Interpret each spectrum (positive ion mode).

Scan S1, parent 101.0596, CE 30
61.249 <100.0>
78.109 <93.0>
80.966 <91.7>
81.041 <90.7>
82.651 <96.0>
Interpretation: Likely formula C5H8O2 ([M+H]+, ion C5H9O2+). Some main peaks are unassigned, so the spectrum may be mixed. The spectrum may be mixed. RT = 404 s

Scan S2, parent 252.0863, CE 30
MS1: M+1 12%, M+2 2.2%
59.050 <6.7> [C3H7O+]
69.034 <6.0> [C4H5O+]
96.086 <4.7>
98.984 <37.9>
118.064 <6.4> [C8H8N+]
120.081 <100.0> [C8H10N+ phenylalanine immonium]
121.085 <3.8>
135.178 <4.1>
146.060 <18.0> [C9H8NO+]
166.085 <5.1>
168.065 <15.9> [C8H10NO3+ loss of C4H4O2]
188.070 <30.4> [C11H10NO2+ loss of CH2O2 + H2O]
206.081 <98.2> [C11H12NO3+ loss of CH2O2]
207.083 <5.4>
Interpretation: [M+H]+ of C12H13NO5, probably n-carboxyacetyl-d-phenylalanine, O=C(O)CC(=O)NC(Cc1ccccc1)C(=O)O. Likely class: Carboxylic acids and derivatives. RT = 405 s.
Candidates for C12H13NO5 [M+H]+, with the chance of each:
  n-carboxyacetyl-d-phenylalanine, O=C(O)CC(=O)NC(Cc1ccccc1)C(=O)O 0.73
  something else 0.27

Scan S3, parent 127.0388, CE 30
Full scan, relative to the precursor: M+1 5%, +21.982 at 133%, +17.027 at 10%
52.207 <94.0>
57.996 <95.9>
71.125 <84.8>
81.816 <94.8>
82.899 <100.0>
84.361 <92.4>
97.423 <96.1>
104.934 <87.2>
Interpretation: Best ion formula, uncertain: C6H7O3+. Some main peaks are unassigned, so the spectrum may be mixed. RT = 405 s

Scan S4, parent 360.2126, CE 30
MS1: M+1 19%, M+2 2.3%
86.096 <71.7> [C5H12N+]
88.039 <5.9> [C3H6NO2+]
132.102 <12.0> [C6H14NO2+]
138.091 <3.9>
141.102 <8.5> [C7H13N2O+]
156.102 <8.4> [C8H14NO2+]
183.113 <9.1> [C9H15N2O2+]
184.097 <4.8> [C9H14NO3+]
201.123 <100.0> [C9H17N2O3+]
202.126 <3.4>
229.118 <49.7> [C10H17N2O4+]
360.212 <2.6> [C16H30N3O6+ (precursor)]
Interpretation: [M+H]+ of C16H29N3O6; a weak lead is Asp-Leu-Ile, CCC(C)C(NC(=O)C(CC(C)C)NC(=O)C(N)CC(=O)O)C(=O)O or something close to it. Likely class: Polypeptides. RT = 406 s.
Candidates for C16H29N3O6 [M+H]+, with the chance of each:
  Asp-Ile-Ile, CCC(C)C(NC(=O)C(NC(=O)C(N)CC(=O)O)C(C)CC)C(=O)O 0.11
  Asp-Leu-Ile, CCC(C)C(NC(=O)C(CC(C)C)NC(=O)C(N)CC(=O)O)C(=O)O 0.08
  Asp-Leu-Leu, CC(C)CC(NC(=O)C(CC(C)C)NC(=O)C(N)CC(=O)O)C(=O)O 0.07
  Asp-Ile-Leu, CCC(C)C(NC(=O)C(N)CC(=O)O)C(=O)NC(CC(C)C)C(=O)O 0.07
  something else 0.67

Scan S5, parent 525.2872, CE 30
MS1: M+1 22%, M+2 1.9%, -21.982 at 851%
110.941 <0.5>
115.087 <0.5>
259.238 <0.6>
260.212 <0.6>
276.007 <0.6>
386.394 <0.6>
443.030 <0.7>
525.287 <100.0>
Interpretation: Composition C22H46NaO12+; not identified further. This ion alone may not settle the call. RT = 406 s

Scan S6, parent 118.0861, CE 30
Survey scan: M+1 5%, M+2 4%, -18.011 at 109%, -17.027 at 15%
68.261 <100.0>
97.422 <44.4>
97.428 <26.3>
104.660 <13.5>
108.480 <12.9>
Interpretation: Best ion formula, uncertain: C5H12NO2+. A better scan would help confirm this. Some main peaks are unassigned, so the spectrum may be mixed. RT = 407 s

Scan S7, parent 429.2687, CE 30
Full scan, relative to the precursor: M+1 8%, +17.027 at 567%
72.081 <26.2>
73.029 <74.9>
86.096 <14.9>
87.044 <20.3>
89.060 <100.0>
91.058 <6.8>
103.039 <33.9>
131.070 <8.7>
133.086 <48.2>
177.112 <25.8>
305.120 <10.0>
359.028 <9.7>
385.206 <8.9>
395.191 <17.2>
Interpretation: Low-mass fragments fit 131.070 C6H11O3+, 103.039 C4H7O3+, 89.060 C4H9O2+, 87.044 C4H7O2+, 86.096 C5H12N+, 73.029 C3H5O2+, 72.081 C4H10N+. Possible markers: 89.060 (polyethylene glycol unit). RT = 408 s

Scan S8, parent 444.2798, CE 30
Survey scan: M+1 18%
70.066 <10.0>
72.081 <16.0>
73.029 <44.1> [C3H5O2+]
89.060 <37.7> [C4H9O2+]
91.057 <20.2>
101.060 <15.9> [C5H9O2+]
103.039 <12.0> [C4H7O3+]
133.085 <27.7>
187.108 <9.5>
359.028 <15.0>
371.229 <34.7> [C19H33NO6+•]
397.254 <8.4>
399.221 <22.7> [C17H35O10+ loss of C2H7N]
444.279 <100.0> [C19H42NO10+ (precursor)]
Interpretation: Composition C19H42NO10+; not identified further. A better scan would help confirm this. RT = 408 s

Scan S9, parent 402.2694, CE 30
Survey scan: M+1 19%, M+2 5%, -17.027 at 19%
59.050 <98.4> [C3H7O+]
87.044 <10.7> [C4H7O2+]
89.060 <100.0> [C4H9O2+]
103.075 <99.3> [C5H11O2+ (*CCOCCOC)]
107.070 <7.9> [C4H11O3+ (*OCCOCCO)]
133.086 <55.9>
147.101 <41.5> [C7H15O3+ (*CCOCCOCCOC)]
177.112 <16.2> [C8H17O4+]
346.748 <7.1>
385.200 <9.3>
385.243 <93.9> [C17H37O9+ loss of NH3]
386.245 <6.9>
402.270 <25.2> [C17H40NO9+ (precursor)]
Interpretation: [M+NH4]+ of C17H36O9, probably COCCOCCOCCOCCOCCOCCOCCOCCO. RT = 408 s.
Candidates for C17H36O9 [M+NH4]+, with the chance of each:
  COCCOCCOCCOCCOCCOCCOCCOCCO 0.74
  something else 0.26

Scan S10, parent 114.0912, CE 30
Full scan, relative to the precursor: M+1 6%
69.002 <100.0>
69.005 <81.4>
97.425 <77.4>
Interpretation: Composition C6H12NO+; not identified further. A better scan would help confirm this. Some main peaks are unassigned, so the spectrum may be mixed. RT = 409 s

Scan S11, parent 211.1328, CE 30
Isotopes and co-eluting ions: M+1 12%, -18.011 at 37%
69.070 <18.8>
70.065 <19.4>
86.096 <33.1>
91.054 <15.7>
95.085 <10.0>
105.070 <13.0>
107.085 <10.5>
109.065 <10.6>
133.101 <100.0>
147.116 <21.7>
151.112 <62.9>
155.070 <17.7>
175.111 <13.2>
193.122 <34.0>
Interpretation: Neutral losses: H2O to 193.122, C4H8 to 155.070, C2H4O2 to 151.112, CH2O2 + H2O to 147.116. Low-mass fragments fit 155.070 C8H11O3+, 151.112 C10H15O+, 147.116 C11H15+, 109.065 C7H9O+, 107.085 C8H11+, 105.070 C8H9+, 95.085 C7H11+, 91.054 C7H7+, 86.096 C5H12N+, 69.070 C5H9+. Possible markers: 91.054 (benzyl or tropylium), 86.096 (leucine or isoleucine immonium). RT = 409 s

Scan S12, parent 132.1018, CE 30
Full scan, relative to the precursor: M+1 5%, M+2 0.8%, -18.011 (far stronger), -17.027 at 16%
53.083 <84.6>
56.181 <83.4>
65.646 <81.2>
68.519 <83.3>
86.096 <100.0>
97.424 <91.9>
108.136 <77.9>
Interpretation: Likely formula C6H13NO2 ([M+H]+, ion C6H14NO2+). Some main peaks are unassigned, so the spectrum may be mixed. RT = 409 s

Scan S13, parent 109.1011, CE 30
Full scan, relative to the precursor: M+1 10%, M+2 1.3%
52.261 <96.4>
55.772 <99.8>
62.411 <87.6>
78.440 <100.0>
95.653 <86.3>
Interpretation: Best ion formula, uncertain: C8H13+. A better scan would help confirm this. Some main peaks are unassigned, so the spectrum may be mixed. RT = 410 s

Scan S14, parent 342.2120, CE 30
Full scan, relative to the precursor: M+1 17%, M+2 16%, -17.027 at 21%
59.050 <4.9> [C3H7O+]
70.066 <18.2>
73.029 <100.0> [C3H5O2+]
86.096 <7.0>
87.044 <7.2> [C4H7O2+]
89.060 <21.4> [C4H9O2+]
117.054 <7.4> [C5H9O3+]
133.086 <14.1>
183.149 <5.0>
211.144 <5.4>
229.154 <5.4>
239.148 <4.2> [C10H23O6+]
297.190 <14.3> [C13H29O7+ loss of CH3NO]
325.185 <20.0> [C14H29O8+ loss of NH3]
Interpretation: [M+NH4]+ of C14H28O8; best candidate, uncertain: COCCOCCOCCOCCOCCOCCOC=O. Likely class: Carboxylic acids and derivatives. RT = 410 s.
Candidates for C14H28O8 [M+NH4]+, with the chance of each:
  COCCOCCOCCOCCOCCOCCOC=O 0.54
  formylmethyl hexaethylene glycol, O=CCOCCOCCOCCOCCOCCOCCO 0.04
  something else 0.42

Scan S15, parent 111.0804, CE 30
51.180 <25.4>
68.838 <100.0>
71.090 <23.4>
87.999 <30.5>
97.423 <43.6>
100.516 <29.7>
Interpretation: Composition C7H11O+; not identified further. May be an in-source fragment. Some main peaks are unassigned, so the spectrum may be mixed. The spectrum may be mixed. RT = 410 s

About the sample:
Acquired on: Thermo Scientific Q Exactive Plus
